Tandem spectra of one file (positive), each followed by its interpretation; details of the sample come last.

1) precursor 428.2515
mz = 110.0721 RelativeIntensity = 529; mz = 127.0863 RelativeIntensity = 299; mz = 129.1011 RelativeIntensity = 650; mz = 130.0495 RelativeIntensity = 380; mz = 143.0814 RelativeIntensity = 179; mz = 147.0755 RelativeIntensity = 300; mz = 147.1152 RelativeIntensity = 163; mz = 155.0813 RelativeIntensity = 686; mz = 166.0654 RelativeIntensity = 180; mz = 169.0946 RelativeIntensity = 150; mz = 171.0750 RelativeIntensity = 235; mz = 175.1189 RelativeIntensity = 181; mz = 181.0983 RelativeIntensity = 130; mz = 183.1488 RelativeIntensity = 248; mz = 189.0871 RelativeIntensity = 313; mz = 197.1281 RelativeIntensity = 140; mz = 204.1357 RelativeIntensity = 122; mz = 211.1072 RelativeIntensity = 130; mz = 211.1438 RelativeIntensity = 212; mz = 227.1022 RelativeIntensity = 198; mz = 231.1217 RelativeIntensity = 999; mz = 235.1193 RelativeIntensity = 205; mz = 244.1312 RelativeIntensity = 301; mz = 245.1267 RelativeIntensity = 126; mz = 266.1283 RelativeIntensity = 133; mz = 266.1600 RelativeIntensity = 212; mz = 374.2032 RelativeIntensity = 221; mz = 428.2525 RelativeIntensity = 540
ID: Low-mass fragments fit 155.0813 C7H11N2O2+, 147.0755 C5H11N2O3+, 143.0814 C6H11N2O2+, 130.0495 C5H8NO3+, 127.0863 C6H11N2O+. No confident formula. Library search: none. Observed at 3.3 min.

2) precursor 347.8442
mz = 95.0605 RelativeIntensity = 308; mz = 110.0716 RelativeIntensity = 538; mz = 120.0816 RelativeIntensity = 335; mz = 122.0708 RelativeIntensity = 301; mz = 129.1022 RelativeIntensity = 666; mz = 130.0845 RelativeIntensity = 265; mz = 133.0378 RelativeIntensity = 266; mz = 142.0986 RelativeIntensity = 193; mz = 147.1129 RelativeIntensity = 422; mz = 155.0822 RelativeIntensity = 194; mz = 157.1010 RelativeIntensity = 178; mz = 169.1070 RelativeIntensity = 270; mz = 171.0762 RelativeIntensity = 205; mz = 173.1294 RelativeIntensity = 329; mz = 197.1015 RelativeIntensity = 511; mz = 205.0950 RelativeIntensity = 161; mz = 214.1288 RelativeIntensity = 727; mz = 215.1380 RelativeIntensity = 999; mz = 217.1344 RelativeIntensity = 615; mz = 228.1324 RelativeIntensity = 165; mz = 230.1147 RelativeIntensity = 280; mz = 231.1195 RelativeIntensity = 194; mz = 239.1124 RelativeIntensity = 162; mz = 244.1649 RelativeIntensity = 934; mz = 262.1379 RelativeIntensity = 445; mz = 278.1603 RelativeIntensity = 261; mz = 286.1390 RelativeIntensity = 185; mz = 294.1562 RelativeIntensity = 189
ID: Low-mass fragments fit 129.1022 C6H13N2O+, 122.0708 C6H8N3+, 95.0605 C5H7N2+. No confident formula. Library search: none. Observed at 3.3 min.

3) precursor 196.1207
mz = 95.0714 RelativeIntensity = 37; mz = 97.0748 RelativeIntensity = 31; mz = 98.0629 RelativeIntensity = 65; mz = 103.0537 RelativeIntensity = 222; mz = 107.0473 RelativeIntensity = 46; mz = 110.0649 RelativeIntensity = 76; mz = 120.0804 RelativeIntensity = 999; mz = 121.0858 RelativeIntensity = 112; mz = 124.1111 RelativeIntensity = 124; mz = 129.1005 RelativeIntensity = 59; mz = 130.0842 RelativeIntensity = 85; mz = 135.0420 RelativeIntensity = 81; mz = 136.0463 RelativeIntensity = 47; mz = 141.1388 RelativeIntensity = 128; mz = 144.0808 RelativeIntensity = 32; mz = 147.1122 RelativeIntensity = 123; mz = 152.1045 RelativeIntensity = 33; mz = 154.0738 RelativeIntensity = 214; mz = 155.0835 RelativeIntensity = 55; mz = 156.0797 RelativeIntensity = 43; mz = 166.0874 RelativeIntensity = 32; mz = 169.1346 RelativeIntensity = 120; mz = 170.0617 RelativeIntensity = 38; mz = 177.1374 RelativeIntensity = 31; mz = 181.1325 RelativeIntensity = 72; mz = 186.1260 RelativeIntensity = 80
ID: Precursor loses C3H6 to 154.0738. Low-mass fragments fit 120.0804 C8H10N+. No confident formula. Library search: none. Observed at 3.3 min.

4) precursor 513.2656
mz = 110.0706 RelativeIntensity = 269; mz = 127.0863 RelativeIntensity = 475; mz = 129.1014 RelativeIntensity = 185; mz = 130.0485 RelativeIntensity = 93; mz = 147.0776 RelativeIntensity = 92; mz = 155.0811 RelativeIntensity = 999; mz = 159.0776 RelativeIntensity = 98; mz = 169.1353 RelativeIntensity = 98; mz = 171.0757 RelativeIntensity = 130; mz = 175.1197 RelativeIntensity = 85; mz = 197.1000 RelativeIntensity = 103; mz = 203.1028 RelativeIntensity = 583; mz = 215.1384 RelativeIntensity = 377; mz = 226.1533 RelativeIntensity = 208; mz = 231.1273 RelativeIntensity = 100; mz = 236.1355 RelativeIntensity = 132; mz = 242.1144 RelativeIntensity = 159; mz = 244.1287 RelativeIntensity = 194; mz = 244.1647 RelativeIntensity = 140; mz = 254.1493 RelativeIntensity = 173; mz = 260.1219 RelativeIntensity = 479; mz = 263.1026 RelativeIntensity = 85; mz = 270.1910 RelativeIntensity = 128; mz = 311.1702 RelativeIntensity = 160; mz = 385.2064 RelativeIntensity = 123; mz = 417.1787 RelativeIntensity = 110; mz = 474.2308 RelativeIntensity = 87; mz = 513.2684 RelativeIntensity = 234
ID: Low-mass fragments fit 171.0757 C7H11N2O3+, 155.0811 C7H11N2O2+, 129.1014 C6H13N2O+, 127.0863 C6H11N2O+, 110.0706 C5H8N3+. No confident formula. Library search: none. Observed at 3.3 min.

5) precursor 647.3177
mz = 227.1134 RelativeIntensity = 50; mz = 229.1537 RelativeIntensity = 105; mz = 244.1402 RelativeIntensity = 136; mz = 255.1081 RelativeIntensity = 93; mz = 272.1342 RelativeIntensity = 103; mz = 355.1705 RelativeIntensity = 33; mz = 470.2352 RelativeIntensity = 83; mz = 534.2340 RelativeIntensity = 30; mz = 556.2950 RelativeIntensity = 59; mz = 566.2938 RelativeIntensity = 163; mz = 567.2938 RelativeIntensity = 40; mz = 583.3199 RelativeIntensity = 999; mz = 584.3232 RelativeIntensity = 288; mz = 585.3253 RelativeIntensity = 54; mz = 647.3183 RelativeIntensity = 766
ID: Best ion formula, uncertain: C26H47N8O9S+. Observed at 3.3 min.

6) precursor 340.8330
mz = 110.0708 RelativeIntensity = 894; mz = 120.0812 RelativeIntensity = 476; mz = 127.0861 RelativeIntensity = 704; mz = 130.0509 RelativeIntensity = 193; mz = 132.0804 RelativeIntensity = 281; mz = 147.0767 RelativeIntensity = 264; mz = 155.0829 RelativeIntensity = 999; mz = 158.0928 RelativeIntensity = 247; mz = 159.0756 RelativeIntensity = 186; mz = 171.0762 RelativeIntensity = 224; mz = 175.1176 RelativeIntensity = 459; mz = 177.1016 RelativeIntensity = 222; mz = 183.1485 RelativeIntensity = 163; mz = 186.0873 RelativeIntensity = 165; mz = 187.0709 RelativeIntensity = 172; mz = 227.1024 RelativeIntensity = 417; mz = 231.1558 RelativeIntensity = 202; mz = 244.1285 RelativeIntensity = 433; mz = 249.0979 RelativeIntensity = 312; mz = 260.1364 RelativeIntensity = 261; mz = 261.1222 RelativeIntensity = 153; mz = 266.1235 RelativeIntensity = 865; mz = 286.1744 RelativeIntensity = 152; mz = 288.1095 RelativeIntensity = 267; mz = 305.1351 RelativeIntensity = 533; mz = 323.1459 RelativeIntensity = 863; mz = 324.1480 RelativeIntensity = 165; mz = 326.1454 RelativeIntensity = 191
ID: Low-mass fragments fit 132.0804 C9H10N+, 127.0861 C6H11N2O+, 110.0708 C5H8N3+. No confident formula. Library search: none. Observed at 3.4 min.

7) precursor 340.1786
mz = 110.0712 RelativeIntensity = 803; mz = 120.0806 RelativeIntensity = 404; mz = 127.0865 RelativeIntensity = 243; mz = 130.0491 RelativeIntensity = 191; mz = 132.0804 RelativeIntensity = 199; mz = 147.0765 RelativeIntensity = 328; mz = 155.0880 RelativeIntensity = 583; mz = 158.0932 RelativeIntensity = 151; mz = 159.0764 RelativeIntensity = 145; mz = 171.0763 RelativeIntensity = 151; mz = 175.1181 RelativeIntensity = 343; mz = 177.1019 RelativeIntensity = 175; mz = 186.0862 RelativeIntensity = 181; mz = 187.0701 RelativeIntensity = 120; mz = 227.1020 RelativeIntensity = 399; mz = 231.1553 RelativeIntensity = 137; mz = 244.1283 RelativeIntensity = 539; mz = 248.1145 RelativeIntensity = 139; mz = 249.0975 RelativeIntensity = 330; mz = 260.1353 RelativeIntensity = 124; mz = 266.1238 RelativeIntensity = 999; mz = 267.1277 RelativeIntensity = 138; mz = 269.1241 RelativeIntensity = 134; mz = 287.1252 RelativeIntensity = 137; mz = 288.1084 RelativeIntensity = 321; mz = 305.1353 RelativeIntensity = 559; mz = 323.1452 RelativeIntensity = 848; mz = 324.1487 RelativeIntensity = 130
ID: Low-mass fragments fit 132.0804 C9H10N+, 130.0491 C5H8NO3+, 127.0865 C6H11N2O+, 120.0806 C8H10N+, 110.0712 C5H8N3+. No confident formula. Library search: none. Observed at 3.4 min.

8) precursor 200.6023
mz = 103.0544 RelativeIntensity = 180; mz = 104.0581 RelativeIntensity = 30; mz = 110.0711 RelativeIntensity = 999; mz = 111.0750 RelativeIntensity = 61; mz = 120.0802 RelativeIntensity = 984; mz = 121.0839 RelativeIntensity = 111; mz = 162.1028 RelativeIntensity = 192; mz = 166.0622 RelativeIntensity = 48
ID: No confident formula. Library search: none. Observed at 3.4 min.

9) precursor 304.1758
mz = 98.0602 RelativeIntensity = 76 label = C5H8NO+; mz = 120.0803 RelativeIntensity = 70 label = C8H10N+; mz = 172.1111 RelativeIntensity = 57 label = C12H14N+; mz = 175.0862 RelativeIntensity = 82 label = C10H11N2O+; mz = 200.1065 RelativeIntensity = 140 label = C13H14NO+; mz = 217.1328 RelativeIntensity = 496 label = C13H17N2O+; mz = 218.1360 RelativeIntensity = 80; mz = 244.1431 RelativeIntensity = 32; mz = 245.1275 RelativeIntensity = 999 label = C14H17N2O2+; mz = 246.1310 RelativeIntensity = 161; mz = 287.1500 RelativeIntensity = 58 label = C15H19N4O2+; mz = 304.1755 RelativeIntensity = 212 label = C15H22N5O2+ (precursor)
ID: [M+H]+ of C15H21N5O2; probably N=C(N)NCCCC1NC(=O)C(Cc2ccccc2)NC1=O or a near isomer. Likely class: Carboxylic acids and derivatives. (p = 0.75). Observed at 3.4 min.
Possible structures for C15H21N5O2 [M+H]+ (probability): N=C(N)NCCCC1NC(=O)C(Cc2ccccc2)NC1=O, p=0.75 | something else, p=0.25

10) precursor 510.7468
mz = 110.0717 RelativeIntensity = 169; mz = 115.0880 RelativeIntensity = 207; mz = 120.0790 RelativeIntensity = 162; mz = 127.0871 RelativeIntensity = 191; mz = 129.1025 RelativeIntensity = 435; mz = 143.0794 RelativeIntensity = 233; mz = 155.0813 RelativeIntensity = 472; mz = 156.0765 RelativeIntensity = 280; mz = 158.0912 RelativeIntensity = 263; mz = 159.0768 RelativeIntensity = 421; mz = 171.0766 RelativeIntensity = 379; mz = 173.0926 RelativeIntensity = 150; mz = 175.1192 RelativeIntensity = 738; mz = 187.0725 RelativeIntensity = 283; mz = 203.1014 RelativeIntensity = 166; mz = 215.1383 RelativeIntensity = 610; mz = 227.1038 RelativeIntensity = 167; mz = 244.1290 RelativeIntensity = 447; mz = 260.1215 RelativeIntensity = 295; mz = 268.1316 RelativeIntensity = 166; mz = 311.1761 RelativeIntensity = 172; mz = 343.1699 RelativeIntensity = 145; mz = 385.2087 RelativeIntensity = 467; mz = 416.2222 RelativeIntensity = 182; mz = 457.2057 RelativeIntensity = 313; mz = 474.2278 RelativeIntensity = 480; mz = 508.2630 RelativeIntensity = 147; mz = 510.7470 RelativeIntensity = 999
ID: Low-mass fragments fit 156.0765 C6H10N3O2+, 155.0813 C7H11N2O2+. No confident formula. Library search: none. Observed at 3.4 min.

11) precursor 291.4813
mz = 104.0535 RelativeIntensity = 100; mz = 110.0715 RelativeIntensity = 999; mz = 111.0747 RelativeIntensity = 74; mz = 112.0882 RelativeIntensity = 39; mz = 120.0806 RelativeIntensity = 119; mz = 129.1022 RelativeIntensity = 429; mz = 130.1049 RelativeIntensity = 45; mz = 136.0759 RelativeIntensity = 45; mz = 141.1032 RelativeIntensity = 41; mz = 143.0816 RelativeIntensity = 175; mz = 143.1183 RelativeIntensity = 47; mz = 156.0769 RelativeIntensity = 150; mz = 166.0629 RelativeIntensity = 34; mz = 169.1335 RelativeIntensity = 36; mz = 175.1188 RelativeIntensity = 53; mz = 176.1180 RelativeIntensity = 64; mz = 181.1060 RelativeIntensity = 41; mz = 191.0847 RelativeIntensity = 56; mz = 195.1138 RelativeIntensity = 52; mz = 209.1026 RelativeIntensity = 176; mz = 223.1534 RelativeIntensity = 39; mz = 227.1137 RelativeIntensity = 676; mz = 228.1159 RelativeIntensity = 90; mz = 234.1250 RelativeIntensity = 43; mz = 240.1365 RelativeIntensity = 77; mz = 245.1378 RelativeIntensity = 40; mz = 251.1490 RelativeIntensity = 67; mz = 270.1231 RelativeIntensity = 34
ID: No confident formula. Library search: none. Observed at 3.4 min.

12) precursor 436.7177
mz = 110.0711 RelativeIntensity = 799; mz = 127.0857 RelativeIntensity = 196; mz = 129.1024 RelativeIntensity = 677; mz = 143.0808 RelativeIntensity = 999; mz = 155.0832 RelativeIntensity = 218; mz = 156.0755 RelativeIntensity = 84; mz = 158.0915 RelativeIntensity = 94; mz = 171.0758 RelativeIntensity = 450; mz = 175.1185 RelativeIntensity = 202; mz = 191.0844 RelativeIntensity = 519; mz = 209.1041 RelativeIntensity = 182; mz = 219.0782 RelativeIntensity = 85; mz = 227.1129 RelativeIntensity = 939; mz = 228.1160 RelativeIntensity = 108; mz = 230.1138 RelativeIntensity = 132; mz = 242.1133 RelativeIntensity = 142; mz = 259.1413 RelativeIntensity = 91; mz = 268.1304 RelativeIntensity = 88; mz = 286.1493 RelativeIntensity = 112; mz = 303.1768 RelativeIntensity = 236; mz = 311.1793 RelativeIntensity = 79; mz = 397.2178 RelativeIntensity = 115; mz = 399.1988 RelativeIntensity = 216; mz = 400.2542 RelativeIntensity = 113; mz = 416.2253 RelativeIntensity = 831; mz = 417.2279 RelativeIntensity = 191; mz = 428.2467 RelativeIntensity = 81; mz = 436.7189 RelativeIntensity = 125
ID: Low-mass fragments fit 171.0758 C7H11N2O3+, 158.0915 C6H12N3O2+, 143.0808 C6H11N2O2+, 129.1024 C6H13N2O+, 110.0711 C5H8N3+. No confident formula. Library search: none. Observed at 3.4 min.

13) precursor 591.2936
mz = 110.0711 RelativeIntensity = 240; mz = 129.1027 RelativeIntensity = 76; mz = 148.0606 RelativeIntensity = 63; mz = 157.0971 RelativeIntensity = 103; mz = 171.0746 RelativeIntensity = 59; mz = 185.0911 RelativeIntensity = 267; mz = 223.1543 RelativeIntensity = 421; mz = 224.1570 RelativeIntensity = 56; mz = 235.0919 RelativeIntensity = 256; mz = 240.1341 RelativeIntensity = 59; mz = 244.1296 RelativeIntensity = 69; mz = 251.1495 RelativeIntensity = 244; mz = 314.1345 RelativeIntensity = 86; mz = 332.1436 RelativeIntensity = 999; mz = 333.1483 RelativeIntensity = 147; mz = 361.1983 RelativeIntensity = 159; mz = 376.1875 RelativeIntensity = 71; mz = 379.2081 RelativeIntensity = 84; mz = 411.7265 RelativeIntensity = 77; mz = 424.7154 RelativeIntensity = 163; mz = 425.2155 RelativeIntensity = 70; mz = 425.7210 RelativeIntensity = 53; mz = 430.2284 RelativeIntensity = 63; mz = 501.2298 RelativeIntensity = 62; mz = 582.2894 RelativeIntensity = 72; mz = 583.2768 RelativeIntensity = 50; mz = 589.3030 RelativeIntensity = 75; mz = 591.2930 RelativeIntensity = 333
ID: Low-mass fragments fit 157.0971 C7H13N2O2+, 110.0711 C5H8N3+. No confident formula. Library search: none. Observed at 3.5 min.

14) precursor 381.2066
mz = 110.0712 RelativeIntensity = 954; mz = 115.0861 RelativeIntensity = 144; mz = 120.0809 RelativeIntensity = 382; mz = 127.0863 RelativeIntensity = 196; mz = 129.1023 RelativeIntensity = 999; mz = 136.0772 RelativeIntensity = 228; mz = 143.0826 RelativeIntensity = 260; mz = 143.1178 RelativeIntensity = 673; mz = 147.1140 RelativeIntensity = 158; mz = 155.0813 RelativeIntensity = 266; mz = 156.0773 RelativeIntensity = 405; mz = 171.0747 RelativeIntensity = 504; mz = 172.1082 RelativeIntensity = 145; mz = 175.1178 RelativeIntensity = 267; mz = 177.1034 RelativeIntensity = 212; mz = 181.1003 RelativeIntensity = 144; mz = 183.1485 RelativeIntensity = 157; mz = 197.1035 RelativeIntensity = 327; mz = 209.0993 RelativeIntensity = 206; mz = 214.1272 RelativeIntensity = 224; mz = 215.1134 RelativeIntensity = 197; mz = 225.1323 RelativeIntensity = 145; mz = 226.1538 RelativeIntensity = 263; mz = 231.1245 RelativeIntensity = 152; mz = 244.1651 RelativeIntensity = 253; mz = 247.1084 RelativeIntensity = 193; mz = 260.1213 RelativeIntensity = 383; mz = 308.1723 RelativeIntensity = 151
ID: Low-mass fragments fit 155.0813 C7H11N2O2+, 143.1178 C7H15N2O+, 129.1023 C6H13N2O+, 127.0863 C6H11N2O+, 120.0809 C8H10N+, 115.0861 C5H11N2O+, 110.0712 C5H8N3+. No confident formula. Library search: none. Observed at 3.5 min.

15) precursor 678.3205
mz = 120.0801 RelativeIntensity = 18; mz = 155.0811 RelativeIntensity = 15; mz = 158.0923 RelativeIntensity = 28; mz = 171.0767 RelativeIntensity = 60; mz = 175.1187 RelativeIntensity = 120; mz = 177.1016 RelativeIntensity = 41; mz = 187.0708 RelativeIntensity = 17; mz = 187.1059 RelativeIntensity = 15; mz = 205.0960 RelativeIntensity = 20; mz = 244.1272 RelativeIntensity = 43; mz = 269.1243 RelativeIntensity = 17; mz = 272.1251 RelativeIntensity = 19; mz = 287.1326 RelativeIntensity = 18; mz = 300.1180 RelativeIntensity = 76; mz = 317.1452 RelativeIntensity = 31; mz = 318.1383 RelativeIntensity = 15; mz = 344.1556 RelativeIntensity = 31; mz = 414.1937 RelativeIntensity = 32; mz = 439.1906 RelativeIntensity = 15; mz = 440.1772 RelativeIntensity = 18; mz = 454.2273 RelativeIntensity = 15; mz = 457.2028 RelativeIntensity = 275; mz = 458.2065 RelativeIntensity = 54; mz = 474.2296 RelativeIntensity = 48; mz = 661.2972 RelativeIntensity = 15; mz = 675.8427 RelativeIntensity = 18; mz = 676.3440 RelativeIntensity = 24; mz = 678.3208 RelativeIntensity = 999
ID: Low-mass fragments fit 158.0923 C6H12N3O2+, 155.0811 C7H11N2O2+, 120.0801 C8H10N+. No confident formula. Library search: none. Observed at 3.5 min.

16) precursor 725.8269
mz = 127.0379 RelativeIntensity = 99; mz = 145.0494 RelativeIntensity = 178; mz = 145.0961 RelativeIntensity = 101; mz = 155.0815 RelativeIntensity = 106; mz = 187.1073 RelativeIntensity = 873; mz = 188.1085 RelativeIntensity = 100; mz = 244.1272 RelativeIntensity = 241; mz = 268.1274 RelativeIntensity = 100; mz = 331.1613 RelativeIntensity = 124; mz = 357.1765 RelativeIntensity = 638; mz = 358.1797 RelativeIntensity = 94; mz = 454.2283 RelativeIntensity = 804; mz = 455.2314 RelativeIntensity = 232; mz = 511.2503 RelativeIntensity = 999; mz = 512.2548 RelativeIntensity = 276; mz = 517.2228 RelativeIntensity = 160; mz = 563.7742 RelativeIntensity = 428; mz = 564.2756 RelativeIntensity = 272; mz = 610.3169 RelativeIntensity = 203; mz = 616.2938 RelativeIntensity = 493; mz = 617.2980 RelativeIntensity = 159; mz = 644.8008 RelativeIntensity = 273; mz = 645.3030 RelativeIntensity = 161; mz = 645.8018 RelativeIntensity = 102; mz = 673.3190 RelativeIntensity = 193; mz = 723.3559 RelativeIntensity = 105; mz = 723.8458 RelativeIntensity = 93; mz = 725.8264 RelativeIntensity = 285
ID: Precursor loses C6H10O5 to 563.7742. Low-mass fragments fit 155.0815 C7H11N2O2+, 145.0961 C6H13N2O2+, 145.0494 C6H9O4+. No confident formula. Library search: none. Observed at 3.5 min.

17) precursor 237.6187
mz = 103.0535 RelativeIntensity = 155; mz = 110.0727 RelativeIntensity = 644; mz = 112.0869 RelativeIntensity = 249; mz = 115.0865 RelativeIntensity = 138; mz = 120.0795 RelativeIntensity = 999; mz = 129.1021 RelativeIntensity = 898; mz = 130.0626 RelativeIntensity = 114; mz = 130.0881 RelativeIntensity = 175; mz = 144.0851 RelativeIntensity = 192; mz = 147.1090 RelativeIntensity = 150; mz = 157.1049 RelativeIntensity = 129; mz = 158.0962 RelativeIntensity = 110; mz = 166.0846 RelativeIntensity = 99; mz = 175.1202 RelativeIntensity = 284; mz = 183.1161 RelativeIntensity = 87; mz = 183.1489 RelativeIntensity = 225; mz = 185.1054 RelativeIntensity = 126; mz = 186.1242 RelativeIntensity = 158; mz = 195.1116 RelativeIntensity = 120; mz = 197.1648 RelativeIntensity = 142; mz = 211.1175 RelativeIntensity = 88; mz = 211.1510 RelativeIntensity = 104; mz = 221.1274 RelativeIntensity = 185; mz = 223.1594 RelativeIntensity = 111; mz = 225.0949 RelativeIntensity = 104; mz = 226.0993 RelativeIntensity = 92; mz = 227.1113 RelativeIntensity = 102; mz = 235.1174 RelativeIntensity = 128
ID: No confident formula. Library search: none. Observed at 3.5 min.

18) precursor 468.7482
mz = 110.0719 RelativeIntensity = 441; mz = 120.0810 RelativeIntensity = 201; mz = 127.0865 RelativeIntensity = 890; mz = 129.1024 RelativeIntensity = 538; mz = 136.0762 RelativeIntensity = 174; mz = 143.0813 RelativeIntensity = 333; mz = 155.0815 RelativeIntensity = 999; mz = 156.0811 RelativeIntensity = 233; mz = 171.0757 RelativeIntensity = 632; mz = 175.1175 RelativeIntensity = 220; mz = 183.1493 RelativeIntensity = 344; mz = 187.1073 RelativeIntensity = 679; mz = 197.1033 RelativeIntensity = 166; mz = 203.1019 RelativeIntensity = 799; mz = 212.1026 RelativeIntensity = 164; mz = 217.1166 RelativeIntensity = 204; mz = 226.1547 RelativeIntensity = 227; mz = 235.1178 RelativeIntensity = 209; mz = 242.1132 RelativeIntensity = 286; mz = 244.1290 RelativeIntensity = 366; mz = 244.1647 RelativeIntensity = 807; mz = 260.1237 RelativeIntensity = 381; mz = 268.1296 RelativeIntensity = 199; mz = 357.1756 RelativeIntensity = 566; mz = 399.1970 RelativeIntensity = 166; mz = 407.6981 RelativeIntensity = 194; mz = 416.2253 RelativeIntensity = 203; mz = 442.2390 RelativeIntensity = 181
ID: Low-mass fragments fit 171.0757 C7H11N2O3+, 155.0815 C7H11N2O2+, 143.0813 C6H11N2O2+, 129.1024 C6H13N2O+, 127.0865 C6H11N2O+, 120.0810 C8H10N+. No confident formula. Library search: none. Observed at 3.6 min.

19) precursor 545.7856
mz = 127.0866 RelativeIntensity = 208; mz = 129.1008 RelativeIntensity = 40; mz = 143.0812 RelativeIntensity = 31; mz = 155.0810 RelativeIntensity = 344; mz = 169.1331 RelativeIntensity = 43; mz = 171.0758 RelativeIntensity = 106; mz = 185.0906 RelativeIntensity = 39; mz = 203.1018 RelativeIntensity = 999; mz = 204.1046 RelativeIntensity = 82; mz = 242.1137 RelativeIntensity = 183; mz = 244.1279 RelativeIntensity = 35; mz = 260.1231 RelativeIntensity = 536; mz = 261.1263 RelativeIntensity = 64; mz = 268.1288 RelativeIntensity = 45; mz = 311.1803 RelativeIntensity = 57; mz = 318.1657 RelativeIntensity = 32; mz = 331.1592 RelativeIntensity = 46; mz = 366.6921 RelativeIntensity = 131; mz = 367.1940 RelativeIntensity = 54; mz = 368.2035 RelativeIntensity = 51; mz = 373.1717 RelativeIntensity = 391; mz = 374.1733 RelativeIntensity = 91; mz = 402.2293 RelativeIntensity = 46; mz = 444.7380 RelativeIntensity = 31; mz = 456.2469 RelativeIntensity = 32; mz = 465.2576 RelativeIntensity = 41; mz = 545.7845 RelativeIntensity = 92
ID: Low-mass fragments fit 171.0758 C7H11N2O3+, 155.0810 C7H11N2O2+, 127.0866 C6H11N2O+. No confident formula. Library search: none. Observed at 3.7 min.

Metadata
Source: Cutibacterium acnes
MS platform: maXis
Study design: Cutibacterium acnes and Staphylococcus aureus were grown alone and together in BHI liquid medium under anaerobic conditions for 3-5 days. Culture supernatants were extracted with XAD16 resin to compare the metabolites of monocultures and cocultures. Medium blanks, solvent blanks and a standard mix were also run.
Run details: method: C18 reversed phase, ESI positive, maXis Q-TOF; treatment: monoculture; strain: KPA171202; material: culture supernatant XAD16 extract; setting: anaerobic culture; medium: BHI liquid medium
Dataset: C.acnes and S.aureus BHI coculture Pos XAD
